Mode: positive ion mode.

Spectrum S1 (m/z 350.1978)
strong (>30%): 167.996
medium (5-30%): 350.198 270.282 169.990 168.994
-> Tentative composition C20H32NS2+. This scan alone may not settle the call. Much of the strong signal is not assigned to this ion. RT 543 s.

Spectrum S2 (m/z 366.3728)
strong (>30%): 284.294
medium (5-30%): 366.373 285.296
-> Tentatively N-cyclohexyloctadecanamide, CCCCCCCCCCCCCCCCCC(=O)NC1CCCCC1 or a related isomer (C24H47NO, [M+H]+). RT 545 s.
Possible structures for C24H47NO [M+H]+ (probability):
N-cyclohexyloctadecanamide, CCCCCCCCCCCCCCCCCC(=O)NC1CCCCC1 0.66
other 0.34
Annotated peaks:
284.294 C18H38NO+
366.373 C24H48NO+ precursor

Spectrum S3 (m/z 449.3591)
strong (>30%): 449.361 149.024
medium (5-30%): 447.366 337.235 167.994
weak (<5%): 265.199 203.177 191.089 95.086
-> Tentative composition C26H50NaO4+. This ion alone may not settle the call. RT 551 s.

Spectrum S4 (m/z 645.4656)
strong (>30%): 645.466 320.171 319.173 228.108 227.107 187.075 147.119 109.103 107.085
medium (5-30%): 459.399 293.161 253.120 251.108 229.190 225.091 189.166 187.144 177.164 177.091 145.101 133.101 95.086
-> Low-mass fragments fit 145.101 C11H13+, 133.101 C10H13+, 95.086 C7H11+. RT 551 s.

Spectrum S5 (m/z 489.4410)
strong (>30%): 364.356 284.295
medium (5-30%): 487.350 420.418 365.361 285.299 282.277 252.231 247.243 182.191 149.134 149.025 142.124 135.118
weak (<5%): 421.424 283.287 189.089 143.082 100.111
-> Ranked ion formulas (unconfirmed): C31H57N2O2+ (score 0.54, explains 79%). If right, neutral C31H56N2O2, [M+H]+. Assuming C31H57N2O2+: peaks explained: 420.418 C28H54NO+, 364.356 C24H46NO+, 284.295 C18H38NO+, 282.277 C18H36NO+, 252.231 C16H30NO+, 247.243 C18H31+, 189.089 C12H13O2+, 182.191 C12H24N+, 143.082 C6H11N2O2+, 135.118 C10H15+, 100.111 C6H14N+. RT 554 s.

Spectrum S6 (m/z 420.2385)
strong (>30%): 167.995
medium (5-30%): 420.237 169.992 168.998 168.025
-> Tentative composition C24H38NOS2+. RT 554 s.
Possible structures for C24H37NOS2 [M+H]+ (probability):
CCCCCCCCCCCCCCCCC(=O)Sc1nc2ccccc2s1 (in silico) 0.20
other 0.80
Annotated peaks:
167.995 C7H6NS2+
420.237 C24H38NOS2+ precursor

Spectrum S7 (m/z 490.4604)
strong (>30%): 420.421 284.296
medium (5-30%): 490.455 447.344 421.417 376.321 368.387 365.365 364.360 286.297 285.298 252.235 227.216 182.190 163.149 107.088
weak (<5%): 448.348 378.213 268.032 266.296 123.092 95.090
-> Tentative composition C32H60NO2+. This scan alone may not settle the call. RT 557 s.
Annotated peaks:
182.190 C12H24N+
284.296 C18H38NO+
364.360 C24H46NO+
368.387 C24H50NO+
376.321 C24H42NO2+
420.421 C28H54NO+

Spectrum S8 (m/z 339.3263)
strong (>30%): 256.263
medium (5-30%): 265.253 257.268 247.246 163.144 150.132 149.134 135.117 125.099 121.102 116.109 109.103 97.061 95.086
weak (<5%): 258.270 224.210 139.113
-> Tentative composition C22H43O2+. This scan alone may not settle the call. Much of the strong signal is not assigned to this ion. RT 558 s.

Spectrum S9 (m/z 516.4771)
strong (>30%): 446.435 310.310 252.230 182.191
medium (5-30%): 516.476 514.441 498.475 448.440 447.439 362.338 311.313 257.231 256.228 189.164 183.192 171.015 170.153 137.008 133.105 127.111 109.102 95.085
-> Ranked ion formulas (unconfirmed): C34H62NO2+ (score 0.74, explains 55%). If right, neutral C34H61NO2, [M+H]+. Assuming C34H62NO2+: fragments: 446.435 C30H56NO+, 310.310 C20H40NO+, 256.228 C15H30NO2+, 252.230 C16H30NO+, 189.164 C14H21+, 182.191 C12H24N+, 170.153 C10H20NO+, 127.111 C8H15O+, 109.102 C8H13+, 95.085 C7H11+. RT 559 s.

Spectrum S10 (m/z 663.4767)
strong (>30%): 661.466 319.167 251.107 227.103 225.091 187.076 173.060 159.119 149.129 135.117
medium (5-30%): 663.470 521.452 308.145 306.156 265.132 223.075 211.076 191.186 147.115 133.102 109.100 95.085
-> Low-mass fragments fit 135.117 C10H15+, 133.102 C10H13+. RT 566 s.

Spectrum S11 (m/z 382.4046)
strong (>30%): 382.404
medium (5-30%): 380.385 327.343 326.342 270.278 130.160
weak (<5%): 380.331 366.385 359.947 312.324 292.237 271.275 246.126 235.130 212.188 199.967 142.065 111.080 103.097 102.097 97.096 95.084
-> Tentative composition C25H52NO+. RT 570 s.

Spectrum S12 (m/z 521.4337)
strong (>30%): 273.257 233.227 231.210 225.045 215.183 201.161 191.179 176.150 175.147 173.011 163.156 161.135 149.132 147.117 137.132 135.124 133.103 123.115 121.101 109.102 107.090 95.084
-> Low-mass fragments fit 163.156 C6H19N4O+, 147.117 C11H15+, 137.132 C10H17+, 121.101 C9H13+, 109.102 C8H13+. RT 576 s.

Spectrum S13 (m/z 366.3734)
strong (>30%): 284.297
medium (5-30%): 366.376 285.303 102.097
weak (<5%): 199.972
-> [M+H]+ of C24H47NO; probably N-cyclohexyloctadecanamide, CCCCCCCCCCCCCCCCCC(=O)NC1CCCCC1 or a near isomer. This scan alone may not settle the call. RT 577 s.
Possible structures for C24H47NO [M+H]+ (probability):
N-cyclohexyloctadecanamide, CCCCCCCCCCCCCCCCCC(=O)NC1CCCCC1 0.73
other 0.27
Annotated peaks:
284.297 C18H38NO+
366.376 C24H48NO+ precursor

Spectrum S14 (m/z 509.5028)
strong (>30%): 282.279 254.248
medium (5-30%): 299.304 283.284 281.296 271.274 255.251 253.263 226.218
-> Tentatively N-[2-(tetradecanoylamino)ethyl]hexadecanamide, CCCCCCCCCCCCCCCC(=O)NCCNC(=O)CCCCCCCCCCCCC or a related isomer (C32H64N2O2, [M+H]+). Likely class: Fatty Acyls. RT 582 s.
Possible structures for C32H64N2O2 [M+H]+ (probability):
N-[2-(tetradecanoylamino)ethyl]hexadecanamide, CCCCCCCCCCCCCCCC(=O)NCCNC(=O)CCCCCCCCCCCCC 0.50
other 0.50
Annotated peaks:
226.218 C14H28NO+
253.263 C16H33N2+
254.248 C16H32NO+
271.274 C16H35N2O+
281.296 C18H37N2+
282.279 C18H36NO+
299.304 C18H39N2O+

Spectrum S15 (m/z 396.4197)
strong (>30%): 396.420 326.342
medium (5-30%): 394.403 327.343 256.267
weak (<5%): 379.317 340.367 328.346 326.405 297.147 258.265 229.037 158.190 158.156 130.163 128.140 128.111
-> Tentative composition C26H54NO+. This scan alone may not settle the call. RT 586 s.
Annotated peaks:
158.190 C10H24N+
326.342 C21H44NO+
396.420 C26H54NO+ precursor

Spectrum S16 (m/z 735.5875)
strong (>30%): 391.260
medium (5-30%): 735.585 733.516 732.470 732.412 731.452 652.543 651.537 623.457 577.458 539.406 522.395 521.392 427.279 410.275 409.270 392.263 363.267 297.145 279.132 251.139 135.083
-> Tentative composition C43H79N2O7+. RT 589 s.
Annotated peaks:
251.139 C13H19N2O3+
297.145 C14H21N2O5+
363.267 C26H35O+
409.270 C22H37N2O5+
427.279 C22H39N2O6+
521.392 C30H53N2O5+
539.406 C30H55N2O6+
577.458 C34H61N2O5+
735.585 C43H79N2O7+ precursor

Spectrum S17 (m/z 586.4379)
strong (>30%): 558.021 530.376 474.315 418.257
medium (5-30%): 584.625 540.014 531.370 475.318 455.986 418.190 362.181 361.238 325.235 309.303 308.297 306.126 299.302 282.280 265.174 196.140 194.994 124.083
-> Tentative composition C36H61NO3P+. This scan alone may not settle the call. Much of the strong signal is not assigned to this ion. RT 589 s.

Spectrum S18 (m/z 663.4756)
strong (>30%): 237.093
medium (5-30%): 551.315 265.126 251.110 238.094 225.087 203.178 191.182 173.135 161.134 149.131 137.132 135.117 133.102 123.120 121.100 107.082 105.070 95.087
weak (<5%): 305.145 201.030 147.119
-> Low-mass fragments fit 137.132 C10H17+, 135.117 C10H15+, 105.070 C8H9+, 95.087 C7H11+. RT 593 s.

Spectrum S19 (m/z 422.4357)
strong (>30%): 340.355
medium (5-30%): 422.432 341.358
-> [M+H]+ of C28H55NO; probably N-cyclohexyldocosanamide, CCCCCCCCCCCCCCCCCCCCCC(=O)NC1CCCCC1 or a near isomer. Likely class: Fatty Acyls. RT 595 s.
Possible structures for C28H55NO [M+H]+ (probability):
N-cyclohexyldocosanamide, CCCCCCCCCCCCCCCCCCCCCC(=O)NC1CCCCC1 0.74
other 0.26
Annotated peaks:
340.355 C22H46NO+
422.432 C28H56NO+ precursor

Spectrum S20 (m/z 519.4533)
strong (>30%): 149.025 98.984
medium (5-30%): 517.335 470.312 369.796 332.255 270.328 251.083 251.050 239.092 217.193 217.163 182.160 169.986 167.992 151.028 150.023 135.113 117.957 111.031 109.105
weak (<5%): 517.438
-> Tentative composition C30H64O4P+. Likely class: Organic phosphoric acids and derivatives. RT 608 s.
Possible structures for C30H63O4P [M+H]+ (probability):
tris-decyl phosphate, CCCCCCCCCCOP(=O)(OCCCCCCCCCC)OCCCCCCCCCC 0.20
tris(3-propylheptyl) phosphate, CCCCC(CCC)CCOP(=O)(OCCC(CCC)CCCC)OCCC(CCC)CCCC 0.03
other 0.77
Annotated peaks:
98.984 H4O4P+

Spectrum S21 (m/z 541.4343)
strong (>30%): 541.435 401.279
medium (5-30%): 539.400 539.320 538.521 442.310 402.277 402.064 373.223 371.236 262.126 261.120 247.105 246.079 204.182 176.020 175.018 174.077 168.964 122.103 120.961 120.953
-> Tentative composition C30H63NaO4P+. This ion alone may not settle the call. RT 610 s.

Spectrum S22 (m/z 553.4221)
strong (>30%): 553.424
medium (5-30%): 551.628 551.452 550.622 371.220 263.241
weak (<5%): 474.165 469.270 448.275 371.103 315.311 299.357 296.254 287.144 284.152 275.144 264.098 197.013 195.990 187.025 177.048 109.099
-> Tentative composition C34H58NaO4+. This ion alone may not settle the call. RT 614 s.

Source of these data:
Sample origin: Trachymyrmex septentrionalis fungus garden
MS platform: maXis
Study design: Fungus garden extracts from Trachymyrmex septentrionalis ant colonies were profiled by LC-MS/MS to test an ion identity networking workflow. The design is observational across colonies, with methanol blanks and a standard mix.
Latitude and longitude as deposited: 33.01 N, 81.90 W
Method: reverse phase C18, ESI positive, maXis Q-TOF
Extract: dichloromethane-methanol 2:1
Material: fungus garden
Project: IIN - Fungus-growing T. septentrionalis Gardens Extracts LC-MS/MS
Keywords: Trachymyrmex septentrionalis, Fungus-growing ants
